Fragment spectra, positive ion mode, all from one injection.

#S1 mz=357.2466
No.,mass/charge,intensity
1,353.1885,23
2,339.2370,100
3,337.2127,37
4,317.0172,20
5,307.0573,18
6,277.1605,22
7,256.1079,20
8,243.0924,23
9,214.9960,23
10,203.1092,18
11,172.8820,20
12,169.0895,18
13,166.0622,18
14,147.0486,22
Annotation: Neutral losses: H2O to 339.2370. Elutes at 5.8 min.

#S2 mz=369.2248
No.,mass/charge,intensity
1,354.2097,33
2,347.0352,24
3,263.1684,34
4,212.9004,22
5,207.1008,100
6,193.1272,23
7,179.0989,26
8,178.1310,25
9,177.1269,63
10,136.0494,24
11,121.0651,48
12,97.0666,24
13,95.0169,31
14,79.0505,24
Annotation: Fragments with one fitting formula: 121.0651 C8H9O+. Elutes at 6.2 min.

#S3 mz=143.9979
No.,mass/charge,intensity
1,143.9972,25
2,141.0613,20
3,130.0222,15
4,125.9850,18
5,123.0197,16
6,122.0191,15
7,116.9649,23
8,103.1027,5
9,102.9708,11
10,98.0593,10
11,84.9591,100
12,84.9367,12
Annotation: Best ion formula, uncertain: C3H8Cl2NO+. This ion alone may not settle the call. Some main peaks are unassigned, so the spectrum may be mixed. Elutes at 6.4 min.

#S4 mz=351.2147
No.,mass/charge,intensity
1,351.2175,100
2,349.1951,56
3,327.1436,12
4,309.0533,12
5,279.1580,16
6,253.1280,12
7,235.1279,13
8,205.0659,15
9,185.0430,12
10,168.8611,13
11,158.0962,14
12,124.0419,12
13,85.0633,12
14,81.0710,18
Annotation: Fragments with one fitting formula: 158.0962 C11H12N+. Elutes at 6.5 min.

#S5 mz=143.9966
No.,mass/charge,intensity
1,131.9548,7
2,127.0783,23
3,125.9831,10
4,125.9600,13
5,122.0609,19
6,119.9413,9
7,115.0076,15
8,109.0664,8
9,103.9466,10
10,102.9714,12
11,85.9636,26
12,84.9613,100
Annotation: Reads as inorganic or metal-containing ion. Elutes at 7.1 min.

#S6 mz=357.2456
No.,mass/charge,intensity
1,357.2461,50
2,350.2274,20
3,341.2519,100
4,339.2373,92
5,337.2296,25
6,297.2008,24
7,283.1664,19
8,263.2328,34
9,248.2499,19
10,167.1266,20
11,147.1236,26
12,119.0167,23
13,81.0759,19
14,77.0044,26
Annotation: Fragments with one fitting formula: 147.1236 C5H15N4O+. Elutes at 7.2 min.

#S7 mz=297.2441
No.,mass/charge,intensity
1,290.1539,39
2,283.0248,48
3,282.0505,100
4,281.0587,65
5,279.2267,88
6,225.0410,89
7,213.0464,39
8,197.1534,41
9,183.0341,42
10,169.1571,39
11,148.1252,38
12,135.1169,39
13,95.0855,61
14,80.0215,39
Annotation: Fragments with one fitting formula: 135.1169 C10H15+, 95.0855 C7H11+. Elutes at 7.2 min.

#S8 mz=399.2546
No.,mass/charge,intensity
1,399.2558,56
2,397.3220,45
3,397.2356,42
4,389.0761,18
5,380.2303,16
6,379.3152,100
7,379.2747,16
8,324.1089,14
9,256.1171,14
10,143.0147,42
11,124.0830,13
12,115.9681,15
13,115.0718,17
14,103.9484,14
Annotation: Not annotated. Elutes at 7.3 min.

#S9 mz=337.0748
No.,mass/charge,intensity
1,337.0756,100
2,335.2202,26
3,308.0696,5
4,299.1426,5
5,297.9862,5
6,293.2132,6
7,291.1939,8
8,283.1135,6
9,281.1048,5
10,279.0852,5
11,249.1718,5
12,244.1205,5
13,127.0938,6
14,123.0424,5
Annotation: No annotation. Elutes at 7.4 min.

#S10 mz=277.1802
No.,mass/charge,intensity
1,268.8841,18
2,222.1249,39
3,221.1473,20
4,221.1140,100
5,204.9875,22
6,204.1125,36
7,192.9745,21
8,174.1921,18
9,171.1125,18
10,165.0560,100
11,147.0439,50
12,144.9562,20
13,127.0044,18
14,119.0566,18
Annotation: Best ion formula, uncertain: C17H25O3+. Some main peaks are unassigned, so the spectrum may be mixed. Elutes at 7.6 min.

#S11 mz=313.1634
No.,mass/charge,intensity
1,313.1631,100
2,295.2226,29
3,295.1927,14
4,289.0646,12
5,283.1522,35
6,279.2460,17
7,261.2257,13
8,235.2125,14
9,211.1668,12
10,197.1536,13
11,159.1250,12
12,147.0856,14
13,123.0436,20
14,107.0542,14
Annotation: Neutral losses: CH2O to 283.1522. Elutes at 7.7 min.

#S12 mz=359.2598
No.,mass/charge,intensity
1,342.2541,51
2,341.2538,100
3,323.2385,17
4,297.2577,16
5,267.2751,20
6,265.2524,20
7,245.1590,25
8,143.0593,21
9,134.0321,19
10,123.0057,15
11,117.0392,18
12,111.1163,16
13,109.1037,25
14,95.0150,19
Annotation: Neutral losses: 2 H2O to 323.2385. Fragments with one fitting formula: 111.1163 C8H15+. Elutes at 7.8 min.

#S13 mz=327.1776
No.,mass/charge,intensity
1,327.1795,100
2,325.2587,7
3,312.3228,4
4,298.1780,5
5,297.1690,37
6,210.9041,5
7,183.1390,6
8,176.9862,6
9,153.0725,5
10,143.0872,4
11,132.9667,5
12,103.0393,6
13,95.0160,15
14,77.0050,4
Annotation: Fragments with one fitting formula: 103.0393 C4H7O3+. Elutes at 7.9 min.

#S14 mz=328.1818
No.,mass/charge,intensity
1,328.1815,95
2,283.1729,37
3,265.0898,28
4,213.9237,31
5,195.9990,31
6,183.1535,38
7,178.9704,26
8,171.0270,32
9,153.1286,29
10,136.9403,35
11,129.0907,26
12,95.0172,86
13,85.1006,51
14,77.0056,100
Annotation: Fragments with one fitting formula: 85.1006 C6H13+. Elutes at 8.1 min.

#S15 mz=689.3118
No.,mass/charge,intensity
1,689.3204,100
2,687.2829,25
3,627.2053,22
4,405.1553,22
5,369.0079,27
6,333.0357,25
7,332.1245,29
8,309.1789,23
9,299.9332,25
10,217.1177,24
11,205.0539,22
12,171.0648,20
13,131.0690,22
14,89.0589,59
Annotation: Fragments with one fitting formula: 89.0589 C4H9O2+. Possible markers: 89.0589 (polyethylene glycol unit). Elutes at 8.1 min.

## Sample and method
Mass spectrometer: maXis 4G
Study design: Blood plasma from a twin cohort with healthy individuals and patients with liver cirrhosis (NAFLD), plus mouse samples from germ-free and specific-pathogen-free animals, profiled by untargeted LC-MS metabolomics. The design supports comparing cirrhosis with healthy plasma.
Sample: run type: blank
Dataset: Nobel twin study blood plasma
MassIVE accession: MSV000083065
